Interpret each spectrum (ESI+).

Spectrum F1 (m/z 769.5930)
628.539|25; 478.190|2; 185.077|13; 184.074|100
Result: Probably PC O-36:4, C44H82NO7P, as [M+H]+. The selected precursor is its M+1 isotope peak. Confidence 0.80.

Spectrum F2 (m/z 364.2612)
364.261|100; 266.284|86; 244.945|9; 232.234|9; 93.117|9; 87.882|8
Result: Best ion formula, uncertain: C18H39NO4P+. May be an in-source fragment. Confidence 0.54.
Assigned peaks: 364.261 = C18H39NO4P+ precursor; 266.284 = C18H36N+ loss of H3PO4

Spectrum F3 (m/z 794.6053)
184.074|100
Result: C46H85NO7P+; most likely C46H84NO7P as [M+H]+. No structure assigned. Confidence 0.84.
Assigned peaks: 184.074 = C5H15NO4P+

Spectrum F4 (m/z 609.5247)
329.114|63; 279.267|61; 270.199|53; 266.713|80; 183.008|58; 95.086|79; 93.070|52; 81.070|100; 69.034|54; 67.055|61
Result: Best ion formula, uncertain: C41H69O3+.
Assigned peaks: 270.199 = C19H26O+•; 95.086 = C7H11+; 93.070 = C7H9+; 81.070 = C6H9+; 69.034 = C4H5O+; 67.055 = C5H7+

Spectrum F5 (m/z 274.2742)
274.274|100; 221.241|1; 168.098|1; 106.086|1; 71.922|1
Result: Composition C16H36NO2+; not identified further.

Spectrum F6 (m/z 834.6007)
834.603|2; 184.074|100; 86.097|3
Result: Probably PC 40:6, C48H84NO8P, as [M+H]+. Confidence 0.84.
Assigned peaks: 834.603 = C48H85NO8P+ precursor; 184.074 = C5H15NO4P+

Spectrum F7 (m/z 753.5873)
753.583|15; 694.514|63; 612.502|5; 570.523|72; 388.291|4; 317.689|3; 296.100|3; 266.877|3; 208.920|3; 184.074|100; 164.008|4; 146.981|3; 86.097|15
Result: Best ion formula, uncertain: C41H83N2NaO6P+. Likely class: Sphingolipids. Confidence 0.81.
Assigned peaks: 753.583 = C41H83N2NaO6P+ precursor; 694.514 = C38H74NNaO6P+ loss of C3H9N; 86.097 = C5H12N+

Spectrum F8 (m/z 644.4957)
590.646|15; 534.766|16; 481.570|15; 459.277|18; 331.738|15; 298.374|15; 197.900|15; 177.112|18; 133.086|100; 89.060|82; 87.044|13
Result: Best ion formula, uncertain: C32H70NO11+. The call may need more than this one scan. Confidence 0.68.
Candidates for C32H66O11 [M+NH4]+, with the chance of each: 36% CCCCCCCCCCCCOCCOCCOCCOCCOCCOCCOCCOCCOCCOCCO; 64% none of these
Assigned peaks: 177.112 = C8H17O4+; 133.086 = C6H13O3+; 89.060 = C4H9O2+; 87.044 = C4H7O2+

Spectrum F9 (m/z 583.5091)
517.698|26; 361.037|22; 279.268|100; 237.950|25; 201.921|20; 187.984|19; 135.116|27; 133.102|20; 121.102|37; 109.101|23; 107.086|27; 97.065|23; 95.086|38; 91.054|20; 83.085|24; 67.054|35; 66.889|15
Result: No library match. Candidate ion formulas, none certain: C39H67O3+ (score 0.71, explains 64%). Top candidate: [M+H]+ of C39H66O3. Assuming C39H67O3+: main product ions: 279.268 C19H35O+, 135.116 C10H15+, 133.102 C10H13+, 121.102 C9H13+, 109.101 C8H13+, 107.086 C8H11+, 97.065 C6H9O+, 95.086 C7H11+, 91.054 C7H7+, 83.085 C6H11+, 67.054 C5H7+.

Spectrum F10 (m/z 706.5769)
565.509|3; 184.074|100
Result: Probably PC O-31:0, C39H80NO7P, as [M+H]+. Confidence 0.84.
Assigned peaks: 184.074 = C5H15NO4P+

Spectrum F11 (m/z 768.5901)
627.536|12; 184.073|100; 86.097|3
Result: C44H83NO7P+; most likely C44H82NO7P as [M+H]+. No structure assigned. Likely class: Glycerophospholipids. Confidence 0.86.
Assigned peaks: 627.536 = C41H71O4+; 184.073 = C5H15NO4P+

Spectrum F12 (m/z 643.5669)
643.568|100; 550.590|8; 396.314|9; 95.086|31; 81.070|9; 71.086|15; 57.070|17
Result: Best ion formula, uncertain: C42H75O4+.
Assigned peaks: 643.568 = C42H75O4+ precursor; 95.086 = C7H11+; 81.070 = C6H9+; 71.086 = C5H11+; 57.070 = C4H9+

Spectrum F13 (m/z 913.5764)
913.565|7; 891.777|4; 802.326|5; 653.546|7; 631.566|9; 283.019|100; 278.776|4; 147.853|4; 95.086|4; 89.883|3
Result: Probably PI 38:2, C47H87O13P, as [M+Na]+. Another ion of the same compound would help confirm this. Confidence 0.74.
Assigned peaks: 283.019 = C6H13NaO9P+; 95.086 = C7H11+

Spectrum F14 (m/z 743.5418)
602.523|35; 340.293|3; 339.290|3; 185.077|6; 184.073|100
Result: Composition C41H77NO8P+; not identified further. Likely class: Glycerophospholipids. The selected precursor is its M+1 isotope peak. Confidence 0.92.

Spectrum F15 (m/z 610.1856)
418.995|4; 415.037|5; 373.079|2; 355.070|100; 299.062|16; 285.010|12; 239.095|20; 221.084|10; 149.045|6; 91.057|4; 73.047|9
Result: Reads as siloxane background ion. Confidence 0.95.

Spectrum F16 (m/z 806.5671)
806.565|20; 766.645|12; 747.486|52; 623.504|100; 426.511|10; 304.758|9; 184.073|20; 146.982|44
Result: Probably PC 36:3, C44H82NO8P, as [M+Na]+. Confidence 0.82.
Assigned peaks: 806.565 = C44H82NNaO8P+ precursor; 146.982 = C2H5NaO4P+

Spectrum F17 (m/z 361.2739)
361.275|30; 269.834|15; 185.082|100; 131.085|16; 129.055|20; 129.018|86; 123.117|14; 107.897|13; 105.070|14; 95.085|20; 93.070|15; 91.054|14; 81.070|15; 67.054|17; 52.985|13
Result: Best ion formula, uncertain: C23H37O3+. May be an in-source fragment. Some main peaks are unassigned, so the spectrum may be mixed.

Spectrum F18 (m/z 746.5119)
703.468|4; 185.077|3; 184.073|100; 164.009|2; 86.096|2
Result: Composition C41H74NNaO7P+; not identified further. Likely class: Glycerophospholipids. Another ion of the same compound would help confirm this. Confidence 0.96.
Assigned peaks: 703.468 = C39H69NaO7P+ loss of C2H5N

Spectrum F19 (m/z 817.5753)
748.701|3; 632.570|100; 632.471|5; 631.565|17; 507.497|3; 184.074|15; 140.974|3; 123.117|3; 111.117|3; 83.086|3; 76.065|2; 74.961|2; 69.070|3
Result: Best ion formula, uncertain: C44H83NO10P+. The selected precursor is its M+1 isotope peak.

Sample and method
Sample origin: Homo sapiens
MS platform: Thermo Q Exactive Orbitrap
This injection: material: prostate cancer cells; strain: 22Rv1; extract: butanol-methanol 1:1; genotype: wild type control; chromatography: Reversed phase; Acquity CSH C18 (100 x 2.1mm, 1.7um); condition: 22rv1_CTL
Project: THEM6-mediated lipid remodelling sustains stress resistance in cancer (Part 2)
